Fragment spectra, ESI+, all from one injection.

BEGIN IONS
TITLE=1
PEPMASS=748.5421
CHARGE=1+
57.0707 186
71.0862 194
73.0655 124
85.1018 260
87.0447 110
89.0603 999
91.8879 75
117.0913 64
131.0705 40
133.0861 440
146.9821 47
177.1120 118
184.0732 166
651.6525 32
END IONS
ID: Tentatively CCCCCCCCCCOCCOCCOCCOCCOCCOCCOCCOCCOCCOCCOCCOCCOCCO or a related isomer (C36H74O14, [M+NH4]+). Likely class: Organooxygen compounds. (p = 0.59). Observed at 5.3 min.
Fragment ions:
- 57.0707 C4H9+
- 71.0862 C5H11+
- 73.0655 C4H9O+
- 85.1018 C6H13+
- 87.0447 C4H7O2+
- 89.0603 C4H9O2+
- 117.0913 C6H13O2+
- 131.0705 C6H11O3+
- 133.0861 C6H13O3+
- 177.1120 C8H17O4+
- 184.0732 C9H12O4+•
Candidates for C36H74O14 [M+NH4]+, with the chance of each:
- CCCCCCCCCCOCCOCCOCCOCCOCCOCCOCCOCCOCCOCCOCCOCCOCCO: 59%
- not listed: 41%

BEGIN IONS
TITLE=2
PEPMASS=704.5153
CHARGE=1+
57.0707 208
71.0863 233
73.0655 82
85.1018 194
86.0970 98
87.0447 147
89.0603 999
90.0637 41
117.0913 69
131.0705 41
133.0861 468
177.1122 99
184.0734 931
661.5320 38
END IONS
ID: By mass alone: 133.0861 C6H13O3+, 117.0913 C6H13O2+, 89.0603 C4H9O2+, 87.0447 C4H7O2+, 86.0970 C5H12N+, 85.1018 C6H13+. Observed at 5.3 min.

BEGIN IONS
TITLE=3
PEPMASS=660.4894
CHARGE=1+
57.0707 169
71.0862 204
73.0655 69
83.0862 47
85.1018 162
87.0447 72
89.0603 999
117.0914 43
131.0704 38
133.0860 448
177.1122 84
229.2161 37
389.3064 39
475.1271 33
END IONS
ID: Tentatively CCCCCCCCCCOCCOCCOCCOCCOCCOCCOCCOCCOCCOCCOCCO or a related isomer (C32H66O12, [M+NH4]+). Likely class: Organooxygen compounds. (p = 0.61). Observed at 5.3 min.
Fragment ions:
- 57.0707 C4H9+
- 71.0862 C5H11+
- 73.0655 C4H9O+
- 83.0862 C6H11+
- 85.1018 C6H13+
- 87.0447 C4H7O2+
- 89.0603 C4H9O2+
- 117.0914 C6H13O2+
- 133.0860 C6H13O3+
- 177.1122 C8H17O4+
Candidates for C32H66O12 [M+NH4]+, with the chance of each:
- CCCCCCCCCCOCCOCCOCCOCCOCCOCCOCCOCCOCCOCCOCCO: 61%
- not listed: 39%

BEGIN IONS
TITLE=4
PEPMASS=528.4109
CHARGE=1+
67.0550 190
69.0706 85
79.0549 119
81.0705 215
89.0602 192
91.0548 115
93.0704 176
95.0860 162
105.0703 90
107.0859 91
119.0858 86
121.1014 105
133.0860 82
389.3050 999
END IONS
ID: Tentative composition C26H58NO9+. A better scan would help confirm this. (p = 0.85). Observed at 5.4 min.
Fragment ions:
- 67.0550 C5H7+
- 69.0706 C5H9+
- 79.0549 C6H7+
- 81.0705 C6H9+
- 89.0602 C4H9O2+
- 91.0548 C7H7+
- 93.0704 C7H9+
- 95.0860 C7H11+
- 105.0703 C8H9+
- 107.0859 C8H11+
- 119.0858 C9H11+
- 121.1014 C9H13+
- 133.0860 C6H13O3+

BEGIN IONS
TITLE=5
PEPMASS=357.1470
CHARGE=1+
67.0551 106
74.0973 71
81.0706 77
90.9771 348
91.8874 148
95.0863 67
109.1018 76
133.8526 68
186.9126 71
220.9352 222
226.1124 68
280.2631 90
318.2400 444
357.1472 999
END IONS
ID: By mass alone: 109.1018 C8H13+. Observed at 5.4 min.

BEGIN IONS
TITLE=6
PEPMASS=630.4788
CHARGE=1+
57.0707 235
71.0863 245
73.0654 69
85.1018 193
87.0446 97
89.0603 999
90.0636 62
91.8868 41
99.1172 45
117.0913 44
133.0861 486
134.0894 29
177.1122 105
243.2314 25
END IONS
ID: Tentatively CCCCCCCCCCCOCCOCCOCCOCCOCCOCCOCCOCCOCCOCCO or a related isomer (C31H64O11, [M+NH4]+). (p = 0.61). Observed at 5.6 min.
Fragment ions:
- 57.0707 C4H9+
- 71.0863 C5H11+
- 73.0654 C4H9O+
- 85.1018 C6H13+
- 87.0446 C4H7O2+
- 89.0603 C4H9O2+
- 99.1172 C7H15+
- 117.0913 C6H13O2+
- 133.0861 C6H13O3+
- 177.1122 C8H17O4+
Candidates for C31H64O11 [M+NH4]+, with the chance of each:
- CCCCCCCCCCCOCCOCCOCCOCCOCCOCCOCCOCCOCCOCCO: 61%
- not listed: 39%

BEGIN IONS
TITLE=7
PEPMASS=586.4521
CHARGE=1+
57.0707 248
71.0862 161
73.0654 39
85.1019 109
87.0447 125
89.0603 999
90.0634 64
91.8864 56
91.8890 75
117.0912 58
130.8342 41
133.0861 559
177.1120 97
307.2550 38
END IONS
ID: Tentatively CCCCCCCCCCCOCCOCCOCCOCCOCCOCCOCCOCCOCCO or a related isomer (C29H60O10, [M+NH4]+). Likely class: Organooxygen compounds. (p = 0.50). Observed at 5.7 min.
Fragment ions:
- 57.0707 C4H9+
- 71.0862 C5H11+
- 85.1019 C6H13+
- 87.0447 C4H7O2+
- 89.0603 C4H9O2+
- 117.0912 C6H13O2+
- 133.0861 C6H13O3+
- 177.1120 C8H17O4+
Candidates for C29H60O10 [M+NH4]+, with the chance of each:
- CCCCCCCCCCCOCCOCCOCCOCCOCCOCCOCCOCCOCCO: 50%
- not listed: 50%

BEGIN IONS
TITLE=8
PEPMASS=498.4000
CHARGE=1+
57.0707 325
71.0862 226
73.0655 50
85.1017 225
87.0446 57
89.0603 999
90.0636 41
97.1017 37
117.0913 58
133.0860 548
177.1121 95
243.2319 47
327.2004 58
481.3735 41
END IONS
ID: Tentatively CCCCCCCCCCCOCCOCCOCCOCCOCCOCCOCCO or a related isomer (C25H52O8, [M+NH4]+). (p = 0.52). Observed at 5.7 min.
Fragment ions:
- 57.0707 C4H9+
- 71.0862 C5H11+
- 73.0655 C4H9O+
- 85.1017 C6H13+
- 87.0446 C4H7O2+
- 89.0603 C4H9O2+
- 117.0913 C6H13O2+
- 133.0860 C6H13O3+
- 177.1121 C8H17O4+
- 243.2319 C15H31O2+
- 481.3735 C25H53O8+ (NH3 lost)
Candidates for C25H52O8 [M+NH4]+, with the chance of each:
- CCCCCCCCCCOCC(C)OCCOCCOCCOCCOCCOCCO: 30%
- CCCCCCCCCCCOCCOCCOCCOCCOCCOCCOCCO: 12%
- not listed: 58%

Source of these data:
Organism or sample type: Homo sapiens
Instrument: Q Exactive
Study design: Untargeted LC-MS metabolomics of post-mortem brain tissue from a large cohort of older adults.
Material: brain tissue
Title: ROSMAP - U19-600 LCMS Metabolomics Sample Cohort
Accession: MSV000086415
